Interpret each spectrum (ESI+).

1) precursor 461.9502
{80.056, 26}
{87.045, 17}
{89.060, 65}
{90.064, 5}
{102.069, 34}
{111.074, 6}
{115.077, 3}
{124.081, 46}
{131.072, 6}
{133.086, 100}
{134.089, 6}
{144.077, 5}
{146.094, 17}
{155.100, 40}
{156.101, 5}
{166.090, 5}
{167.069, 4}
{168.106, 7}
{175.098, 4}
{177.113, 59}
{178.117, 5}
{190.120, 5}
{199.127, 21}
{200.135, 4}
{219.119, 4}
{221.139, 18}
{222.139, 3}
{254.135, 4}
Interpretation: Low-mass fragments fit 144.077 C5H10N3O2+, 89.060 C4H9O2+. Formula: undetermined. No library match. RT = 224 s

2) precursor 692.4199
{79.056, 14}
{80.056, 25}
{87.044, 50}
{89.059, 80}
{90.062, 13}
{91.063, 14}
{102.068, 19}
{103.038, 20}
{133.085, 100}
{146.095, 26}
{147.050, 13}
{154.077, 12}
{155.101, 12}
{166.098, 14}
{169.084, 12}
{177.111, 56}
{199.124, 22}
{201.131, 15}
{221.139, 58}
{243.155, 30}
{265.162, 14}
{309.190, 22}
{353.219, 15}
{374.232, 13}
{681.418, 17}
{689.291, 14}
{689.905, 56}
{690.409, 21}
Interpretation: Best ion formula, uncertain: C34H62NO13+. This scan alone may not settle the call. RT = 224 s

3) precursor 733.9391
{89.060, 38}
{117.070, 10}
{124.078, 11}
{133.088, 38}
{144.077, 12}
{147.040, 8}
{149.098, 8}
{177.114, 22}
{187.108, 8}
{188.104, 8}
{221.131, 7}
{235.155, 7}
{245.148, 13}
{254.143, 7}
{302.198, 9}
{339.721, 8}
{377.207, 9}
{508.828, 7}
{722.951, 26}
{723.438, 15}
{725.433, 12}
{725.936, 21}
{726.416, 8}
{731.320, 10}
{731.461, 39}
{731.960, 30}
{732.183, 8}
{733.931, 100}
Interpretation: Low-mass fragments fit 144.077 C5H10N3O2+, 117.070 C9H9+, 89.060 C4H9O2+. Formula: undetermined. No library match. RT = 225 s

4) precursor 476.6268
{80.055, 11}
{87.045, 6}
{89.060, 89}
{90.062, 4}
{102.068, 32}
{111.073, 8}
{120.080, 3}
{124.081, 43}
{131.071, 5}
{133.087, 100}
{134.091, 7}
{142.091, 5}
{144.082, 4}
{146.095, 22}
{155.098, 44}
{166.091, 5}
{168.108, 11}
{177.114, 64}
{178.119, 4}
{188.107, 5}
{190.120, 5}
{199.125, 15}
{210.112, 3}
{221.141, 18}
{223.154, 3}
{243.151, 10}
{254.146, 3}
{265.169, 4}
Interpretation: Low-mass fragments fit 89.060 C4H9O2+, 87.045 C4H7O2+. Formula: undetermined. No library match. RT = 226 s

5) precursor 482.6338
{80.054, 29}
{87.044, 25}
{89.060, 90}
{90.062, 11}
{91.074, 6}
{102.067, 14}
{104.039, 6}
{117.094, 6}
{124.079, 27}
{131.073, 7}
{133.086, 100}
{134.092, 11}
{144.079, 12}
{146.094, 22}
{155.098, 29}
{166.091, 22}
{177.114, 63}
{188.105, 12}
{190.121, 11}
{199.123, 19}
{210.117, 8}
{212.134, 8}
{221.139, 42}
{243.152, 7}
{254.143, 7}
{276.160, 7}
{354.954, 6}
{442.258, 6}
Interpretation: Low-mass fragments fit 89.060 C4H9O2+, 87.044 C4H7O2+. Formula: undetermined. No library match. RT = 226 s

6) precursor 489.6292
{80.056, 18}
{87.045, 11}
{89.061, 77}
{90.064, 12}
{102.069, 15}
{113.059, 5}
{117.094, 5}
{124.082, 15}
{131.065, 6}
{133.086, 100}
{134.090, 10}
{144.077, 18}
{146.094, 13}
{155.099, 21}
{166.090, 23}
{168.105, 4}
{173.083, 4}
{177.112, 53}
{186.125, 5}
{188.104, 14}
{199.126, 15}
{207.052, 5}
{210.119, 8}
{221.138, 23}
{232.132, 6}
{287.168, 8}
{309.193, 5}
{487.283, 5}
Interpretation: Low-mass fragments fit 144.077 C5H10N3O2+, 89.061 C4H9O2+. Formula: undetermined. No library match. RT = 226 s

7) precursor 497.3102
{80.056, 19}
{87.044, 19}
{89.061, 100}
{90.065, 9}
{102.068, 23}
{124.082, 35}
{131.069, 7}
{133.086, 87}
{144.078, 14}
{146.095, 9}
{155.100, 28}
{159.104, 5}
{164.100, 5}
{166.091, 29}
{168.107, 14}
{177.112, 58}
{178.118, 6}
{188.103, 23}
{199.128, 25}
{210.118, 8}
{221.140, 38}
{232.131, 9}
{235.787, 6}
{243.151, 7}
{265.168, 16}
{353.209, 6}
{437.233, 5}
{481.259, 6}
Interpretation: Best ion formula, uncertain: C27H45O8+. This scan alone may not settle the call. RT = 226 s

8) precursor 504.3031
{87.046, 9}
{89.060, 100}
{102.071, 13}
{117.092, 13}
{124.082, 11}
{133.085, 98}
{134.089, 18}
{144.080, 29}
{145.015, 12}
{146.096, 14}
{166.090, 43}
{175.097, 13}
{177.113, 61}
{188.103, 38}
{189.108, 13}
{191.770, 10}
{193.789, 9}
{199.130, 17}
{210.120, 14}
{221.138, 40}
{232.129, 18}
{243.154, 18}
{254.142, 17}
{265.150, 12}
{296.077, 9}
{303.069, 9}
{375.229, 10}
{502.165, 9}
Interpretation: Ion formula C21H46NO12+; adduct and structure open. This scan alone may not settle the call. RT = 227 s

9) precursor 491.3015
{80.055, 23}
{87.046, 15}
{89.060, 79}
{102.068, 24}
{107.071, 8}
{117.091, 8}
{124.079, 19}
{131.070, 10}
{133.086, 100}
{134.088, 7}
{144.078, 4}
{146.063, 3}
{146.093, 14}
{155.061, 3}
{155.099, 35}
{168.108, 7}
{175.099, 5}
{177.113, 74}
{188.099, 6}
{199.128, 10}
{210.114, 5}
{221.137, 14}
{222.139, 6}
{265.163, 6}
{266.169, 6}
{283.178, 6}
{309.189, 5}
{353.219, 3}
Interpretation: Best ion formula, uncertain: C28H43O7+. This scan alone may not settle the call. (p = 0.76). RT = 227 s.
Fragment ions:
- 131.070 C6H11O3+
- 117.091 C6H13O2+
- 107.071 C4H11O3+

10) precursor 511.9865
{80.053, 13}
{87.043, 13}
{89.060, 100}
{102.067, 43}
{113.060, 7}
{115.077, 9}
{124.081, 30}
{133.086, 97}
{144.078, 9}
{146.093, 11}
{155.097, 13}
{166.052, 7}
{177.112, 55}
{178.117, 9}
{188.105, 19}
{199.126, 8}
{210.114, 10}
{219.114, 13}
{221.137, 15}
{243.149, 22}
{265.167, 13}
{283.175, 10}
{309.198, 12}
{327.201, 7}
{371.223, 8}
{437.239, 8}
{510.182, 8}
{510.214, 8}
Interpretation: Low-mass fragments fit 146.093 C5H12N3O2+, 113.060 C6H9O2+, 89.060 C4H9O2+. Formula: undetermined. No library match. RT = 229 s

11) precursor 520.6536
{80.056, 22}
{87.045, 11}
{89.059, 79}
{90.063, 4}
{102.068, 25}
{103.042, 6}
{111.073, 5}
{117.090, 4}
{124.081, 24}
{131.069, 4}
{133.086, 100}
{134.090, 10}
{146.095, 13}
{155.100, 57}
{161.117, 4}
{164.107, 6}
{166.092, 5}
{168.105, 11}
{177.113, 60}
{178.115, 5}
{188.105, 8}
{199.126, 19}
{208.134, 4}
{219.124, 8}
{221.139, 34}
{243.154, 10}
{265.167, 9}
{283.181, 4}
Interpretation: Low-mass fragments fit 89.059 C4H9O2+. Formula: undetermined. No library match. RT = 230 s

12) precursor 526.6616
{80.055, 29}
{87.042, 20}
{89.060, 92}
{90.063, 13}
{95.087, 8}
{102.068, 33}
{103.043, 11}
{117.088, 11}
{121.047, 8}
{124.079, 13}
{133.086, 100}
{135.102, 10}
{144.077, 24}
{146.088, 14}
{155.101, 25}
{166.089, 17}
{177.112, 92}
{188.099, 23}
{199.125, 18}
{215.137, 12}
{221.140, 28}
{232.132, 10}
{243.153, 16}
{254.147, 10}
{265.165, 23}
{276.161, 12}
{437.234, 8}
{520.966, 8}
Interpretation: Low-mass fragments fit 135.102 C6H15O3+, 89.060 C4H9O2+. Formula: undetermined. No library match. RT = 230 s

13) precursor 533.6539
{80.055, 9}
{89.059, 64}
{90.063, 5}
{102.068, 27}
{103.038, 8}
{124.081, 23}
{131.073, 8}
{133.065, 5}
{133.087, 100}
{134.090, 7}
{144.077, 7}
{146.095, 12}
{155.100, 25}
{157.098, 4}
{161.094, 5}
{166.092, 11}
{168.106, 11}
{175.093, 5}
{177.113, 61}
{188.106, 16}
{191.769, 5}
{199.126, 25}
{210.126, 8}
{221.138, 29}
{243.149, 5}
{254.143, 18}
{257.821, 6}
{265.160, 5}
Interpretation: Low-mass fragments fit 144.077 C5H10N3O2+, 89.059 C4H9O2+. Formula: undetermined. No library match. RT = 230 s

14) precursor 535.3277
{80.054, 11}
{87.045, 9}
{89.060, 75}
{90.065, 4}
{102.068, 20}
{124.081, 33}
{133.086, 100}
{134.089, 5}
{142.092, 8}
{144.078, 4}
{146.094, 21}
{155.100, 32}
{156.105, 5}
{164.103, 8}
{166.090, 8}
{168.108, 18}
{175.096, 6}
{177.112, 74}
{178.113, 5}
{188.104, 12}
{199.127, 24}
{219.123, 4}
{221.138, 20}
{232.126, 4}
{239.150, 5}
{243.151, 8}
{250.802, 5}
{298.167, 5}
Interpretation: Best ion formula, uncertain: C30H47O8+. This scan alone may not settle the call. (p = 0.79). RT = 231 s.
Fragment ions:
- 239.150 C10H23O6+
- 175.096 C8H15O4+
- 87.045 C4H7O2+

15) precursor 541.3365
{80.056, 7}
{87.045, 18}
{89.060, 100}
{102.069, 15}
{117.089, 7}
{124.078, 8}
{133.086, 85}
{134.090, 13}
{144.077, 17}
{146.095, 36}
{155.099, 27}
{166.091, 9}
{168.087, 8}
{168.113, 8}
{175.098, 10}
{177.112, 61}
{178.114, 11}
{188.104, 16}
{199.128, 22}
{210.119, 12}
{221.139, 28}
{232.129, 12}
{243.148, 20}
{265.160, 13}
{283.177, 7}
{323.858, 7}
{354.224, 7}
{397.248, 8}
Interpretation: Low-mass fragments fit 144.077 C5H10N3O2+, 89.060 C4H9O2+, 87.045 C4H7O2+. Formula: undetermined. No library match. RT = 231 s

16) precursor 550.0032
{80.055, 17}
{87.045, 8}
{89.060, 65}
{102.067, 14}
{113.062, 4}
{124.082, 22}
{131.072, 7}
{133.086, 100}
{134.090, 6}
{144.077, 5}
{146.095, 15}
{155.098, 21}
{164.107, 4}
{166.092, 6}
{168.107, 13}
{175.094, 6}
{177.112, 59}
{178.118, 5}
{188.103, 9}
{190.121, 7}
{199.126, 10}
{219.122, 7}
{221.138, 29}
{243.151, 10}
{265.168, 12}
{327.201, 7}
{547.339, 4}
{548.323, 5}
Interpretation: Low-mass fragments fit 89.060 C4H9O2+. Formula: undetermined. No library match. RT = 232 s

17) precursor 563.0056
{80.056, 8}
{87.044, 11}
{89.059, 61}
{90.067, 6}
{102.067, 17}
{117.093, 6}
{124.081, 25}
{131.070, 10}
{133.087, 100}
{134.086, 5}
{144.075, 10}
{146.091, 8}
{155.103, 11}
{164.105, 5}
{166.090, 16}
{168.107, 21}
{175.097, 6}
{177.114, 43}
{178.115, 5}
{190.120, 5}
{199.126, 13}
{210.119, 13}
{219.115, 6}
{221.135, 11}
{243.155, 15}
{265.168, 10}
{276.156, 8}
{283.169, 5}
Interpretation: Low-mass fragments fit 89.059 C4H9O2+, 87.044 C4H7O2+. Formula: undetermined. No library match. RT = 233 s

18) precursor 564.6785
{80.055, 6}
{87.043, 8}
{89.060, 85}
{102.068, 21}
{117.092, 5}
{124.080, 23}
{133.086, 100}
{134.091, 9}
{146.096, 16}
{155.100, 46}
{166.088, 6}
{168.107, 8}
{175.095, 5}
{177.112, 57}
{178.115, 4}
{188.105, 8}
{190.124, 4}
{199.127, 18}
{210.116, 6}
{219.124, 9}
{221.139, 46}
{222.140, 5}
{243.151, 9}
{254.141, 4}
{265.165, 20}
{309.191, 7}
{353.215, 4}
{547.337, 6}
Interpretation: Low-mass fragments fit 146.096 C10H12N+, 117.092 C6H13O2+, 89.060 C4H9O2+. Formula: undetermined. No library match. RT = 233 s

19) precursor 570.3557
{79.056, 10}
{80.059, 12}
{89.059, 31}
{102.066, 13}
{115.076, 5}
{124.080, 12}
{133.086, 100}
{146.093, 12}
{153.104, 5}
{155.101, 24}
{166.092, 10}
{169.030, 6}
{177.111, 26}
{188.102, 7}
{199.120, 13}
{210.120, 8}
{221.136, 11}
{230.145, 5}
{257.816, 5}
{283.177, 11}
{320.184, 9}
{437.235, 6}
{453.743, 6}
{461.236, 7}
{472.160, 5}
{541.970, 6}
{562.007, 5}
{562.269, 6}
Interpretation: Low-mass fragments fit 115.076 C6H11O2+, 102.066 C3H8N3O+. Formula: undetermined. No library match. RT = 234 s

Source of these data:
Organism: Homo sapiens
Instrument: maXis
Study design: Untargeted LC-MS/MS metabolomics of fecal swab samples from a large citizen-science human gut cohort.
Clinical group: healthy
Material: feces
Extract: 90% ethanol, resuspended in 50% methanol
Study: AmericanGut3K dataset
Tags: Fecal
MassIVE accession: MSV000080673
